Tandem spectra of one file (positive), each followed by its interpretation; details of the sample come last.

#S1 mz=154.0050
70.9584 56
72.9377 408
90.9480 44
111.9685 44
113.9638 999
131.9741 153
Reads as inorganic or metal-containing ion. RT = 1170 s

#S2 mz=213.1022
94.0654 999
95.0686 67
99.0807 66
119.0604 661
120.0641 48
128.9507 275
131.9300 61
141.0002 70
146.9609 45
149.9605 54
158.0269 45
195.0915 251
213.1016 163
[M+H]+ of C13H12N2O, probably 1,3-Diphenylurea, O=C(Nc1ccccc1)Nc1ccccc1. Class: Benzene and substituted derivatives. RT = 1170 s.
Structure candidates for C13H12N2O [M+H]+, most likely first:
  1,3-Diphenylurea, O=C(Nc1ccccc1)Nc1ccccc1 (0.73)
  none of these (0.27)
Peak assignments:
  94.0654 C6H8N+ (*Nc1ccccc1)
  119.0604 C7H7N2+ loss of C6H6O
  195.0915 C13H11N2+ loss of H2O
  213.1016 C13H13N2O+ precursor

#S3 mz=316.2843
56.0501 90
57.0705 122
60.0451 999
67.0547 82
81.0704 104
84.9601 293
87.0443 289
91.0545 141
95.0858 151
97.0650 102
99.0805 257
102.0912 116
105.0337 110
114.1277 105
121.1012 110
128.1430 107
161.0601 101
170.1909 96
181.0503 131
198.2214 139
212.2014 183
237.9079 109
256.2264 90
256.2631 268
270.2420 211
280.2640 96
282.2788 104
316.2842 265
C18H38NO3+; most likely C18H37NO3 as [M+H]+. No structure assigned. RT = 1169 s.
Peak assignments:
  56.0501 C3H6N+
  57.0705 C4H9+
  60.0451 C2H6NO+
  67.0547 C5H7+
  81.0704 C6H9+
  87.0443 C4H7O2+
  91.0545 C7H7+
  95.0858 C7H11+
  97.0650 C6H9O+
  99.0805 C6H11O+
  102.0912 C5H12NO+
  114.1277 C7H16N+
  121.1012 C9H13+
  128.1430 C8H18N+
  170.1909 C11H24N+
  198.2214 C13H28N+
  212.2014 C13H26NO+
  256.2264 C15H30NO2+ loss of C3H8O
  256.2631 C16H34NO+ loss of C2H4O2
  280.2640 C18H34NO+ loss of 2 H2O
  316.2842 C18H38NO3+ precursor

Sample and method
Organism: Nelumbo nucifera
MS platform: Q Exactive
Study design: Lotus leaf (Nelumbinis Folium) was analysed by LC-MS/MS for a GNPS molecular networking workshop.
Material: leaf
Method: Q Exactive
Project: Workshop molecular network
Keywords: Lotus leaf (Nelumbinis Folium), GNPS
